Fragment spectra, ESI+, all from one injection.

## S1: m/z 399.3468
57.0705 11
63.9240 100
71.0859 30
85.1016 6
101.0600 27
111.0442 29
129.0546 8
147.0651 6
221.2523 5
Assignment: By mass alone: 129.0546 C6H9O3+, 111.0442 C6H7O2+, 101.0600 C5H9O2+, 71.0859 C5H11+, 57.0705 C4H9+. RT 0.4 min.

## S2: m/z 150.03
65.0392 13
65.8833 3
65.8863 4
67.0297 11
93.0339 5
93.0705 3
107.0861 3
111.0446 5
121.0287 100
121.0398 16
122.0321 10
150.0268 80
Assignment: By mass alone: 67.0297 C3H3N2+. RT 0.8 min.

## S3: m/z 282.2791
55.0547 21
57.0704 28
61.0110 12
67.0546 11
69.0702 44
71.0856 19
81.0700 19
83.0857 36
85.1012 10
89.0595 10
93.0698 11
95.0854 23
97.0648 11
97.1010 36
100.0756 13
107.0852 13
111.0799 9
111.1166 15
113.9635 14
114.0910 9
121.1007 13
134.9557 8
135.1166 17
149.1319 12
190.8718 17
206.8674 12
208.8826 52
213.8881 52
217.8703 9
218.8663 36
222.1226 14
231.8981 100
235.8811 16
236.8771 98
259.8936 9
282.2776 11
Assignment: By mass alone: 97.1010 C7H13+, 95.0854 C7H11+, 83.0857 C6H11+, 69.0702 C5H9+, 57.0704 C4H9+. RT 0.8 min.

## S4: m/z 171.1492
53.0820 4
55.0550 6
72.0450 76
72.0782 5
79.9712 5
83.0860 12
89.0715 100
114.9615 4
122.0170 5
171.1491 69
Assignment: By mass alone: 89.0715 C3H9N2O+, 83.0860 C6H11+, 72.0450 C3H6NO+. RT 0.8 min.

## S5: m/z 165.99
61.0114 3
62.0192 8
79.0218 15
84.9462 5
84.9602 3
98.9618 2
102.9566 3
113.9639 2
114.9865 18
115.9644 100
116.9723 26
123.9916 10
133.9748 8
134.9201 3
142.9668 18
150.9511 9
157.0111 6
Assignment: Reads as inorganic or metal-containing ion. (p = 0.80). RT 0.8 min.

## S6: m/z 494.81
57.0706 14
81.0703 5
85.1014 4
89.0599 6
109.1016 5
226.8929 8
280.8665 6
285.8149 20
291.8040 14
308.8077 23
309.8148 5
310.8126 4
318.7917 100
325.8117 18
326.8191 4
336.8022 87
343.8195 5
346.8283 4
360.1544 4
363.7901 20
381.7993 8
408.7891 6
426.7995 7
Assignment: Reads as inorganic or metal-containing ion. (p = 0.80). RT 0.8 min.

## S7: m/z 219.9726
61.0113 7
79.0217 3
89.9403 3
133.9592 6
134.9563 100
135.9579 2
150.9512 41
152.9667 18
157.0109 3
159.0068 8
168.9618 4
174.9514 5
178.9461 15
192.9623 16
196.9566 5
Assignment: Reads as inorganic or metal-containing ion. (p = 0.80). RT 0.8 min.

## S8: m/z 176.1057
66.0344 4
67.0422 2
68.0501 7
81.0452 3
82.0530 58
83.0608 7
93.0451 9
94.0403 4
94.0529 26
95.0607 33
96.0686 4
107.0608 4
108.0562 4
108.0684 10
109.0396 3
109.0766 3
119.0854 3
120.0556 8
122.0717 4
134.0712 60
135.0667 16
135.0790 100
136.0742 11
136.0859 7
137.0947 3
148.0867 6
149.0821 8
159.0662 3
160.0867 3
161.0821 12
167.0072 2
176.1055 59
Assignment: By mass alone: 161.0821 C8H9N4+, 149.0821 C7H9N4+, 135.0667 C6H7N4+, 134.0712 C7H8N3+, 120.0556 C6H6N3+. RT 0.8 min.

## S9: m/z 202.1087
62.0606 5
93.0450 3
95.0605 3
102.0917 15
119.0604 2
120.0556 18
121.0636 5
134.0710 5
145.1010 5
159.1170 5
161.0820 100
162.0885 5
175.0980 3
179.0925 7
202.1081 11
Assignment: By mass alone: 145.1010 C11H13+, 134.0710 C7H8N3+, 120.0556 C6H6N3+, 102.0917 C5H12NO+, 62.0606 C2H8NO+. RT 0.8 min.

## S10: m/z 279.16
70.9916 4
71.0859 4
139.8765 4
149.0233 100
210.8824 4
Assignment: Unassigned. RT 0.6 min.

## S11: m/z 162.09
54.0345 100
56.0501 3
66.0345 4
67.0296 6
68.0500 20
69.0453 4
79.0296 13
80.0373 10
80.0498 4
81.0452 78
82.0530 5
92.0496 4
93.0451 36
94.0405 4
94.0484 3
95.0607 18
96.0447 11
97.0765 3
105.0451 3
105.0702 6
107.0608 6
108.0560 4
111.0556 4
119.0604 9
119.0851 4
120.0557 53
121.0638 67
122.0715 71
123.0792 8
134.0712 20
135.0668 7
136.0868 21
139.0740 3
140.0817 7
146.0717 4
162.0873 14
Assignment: By mass alone: 134.0712 C7H8N3+, 122.0715 C6H8N3+, 120.0557 C6H6N3+, 93.0451 C5H5N2+, 68.0500 C4H6N+. RT 0.8 min.

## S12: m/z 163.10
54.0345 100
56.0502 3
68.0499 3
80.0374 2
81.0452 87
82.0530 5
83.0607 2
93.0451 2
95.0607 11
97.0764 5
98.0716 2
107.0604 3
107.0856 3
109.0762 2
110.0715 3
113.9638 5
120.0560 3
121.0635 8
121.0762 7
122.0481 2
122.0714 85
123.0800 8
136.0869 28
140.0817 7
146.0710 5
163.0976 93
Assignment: By mass alone: 121.0762 C7H9N2+, 95.0607 C5H7N2+, 81.0452 C4H5N2+. RT 0.8 min.

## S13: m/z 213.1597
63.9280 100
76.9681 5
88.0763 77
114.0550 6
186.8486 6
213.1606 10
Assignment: By mass alone: 114.0550 C5H8NO2+, 88.0763 C4H10NO+. RT 0.5 min.

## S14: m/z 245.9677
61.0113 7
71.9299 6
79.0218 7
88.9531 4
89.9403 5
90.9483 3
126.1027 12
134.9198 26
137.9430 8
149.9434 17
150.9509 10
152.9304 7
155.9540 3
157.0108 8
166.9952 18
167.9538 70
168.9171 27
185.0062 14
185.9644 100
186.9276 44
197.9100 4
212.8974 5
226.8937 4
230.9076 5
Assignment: Reads as inorganic or metal-containing ion. (p = 0.80). RT 0.9 min.

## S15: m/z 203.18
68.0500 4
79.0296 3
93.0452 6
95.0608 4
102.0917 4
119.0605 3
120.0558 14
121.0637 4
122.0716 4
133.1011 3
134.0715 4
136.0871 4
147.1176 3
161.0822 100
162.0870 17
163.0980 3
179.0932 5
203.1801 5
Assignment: Unknown. RT 0.8 min.

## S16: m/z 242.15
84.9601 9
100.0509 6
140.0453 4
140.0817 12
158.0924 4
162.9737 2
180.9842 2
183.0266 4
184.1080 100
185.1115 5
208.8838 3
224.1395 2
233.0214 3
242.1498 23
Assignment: By mass alone: 140.0817 C6H10N3O+, 100.0509 C3H6N3O+. RT 0.9 min.

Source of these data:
Source: Euphorbiaceae
MS platform: Q-Exactive Plus
Study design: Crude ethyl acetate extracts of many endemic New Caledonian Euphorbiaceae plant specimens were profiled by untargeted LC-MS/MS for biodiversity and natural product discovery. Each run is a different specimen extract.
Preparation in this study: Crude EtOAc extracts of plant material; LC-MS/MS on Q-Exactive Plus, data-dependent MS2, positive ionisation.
Extract: ethyl acetate
Method: Q-Exactive Plus, ddMS2, positive mode
Material: plant crude extract
Setting: New Caledonia
Data set: New Caledonian Euphorbiaceae part2
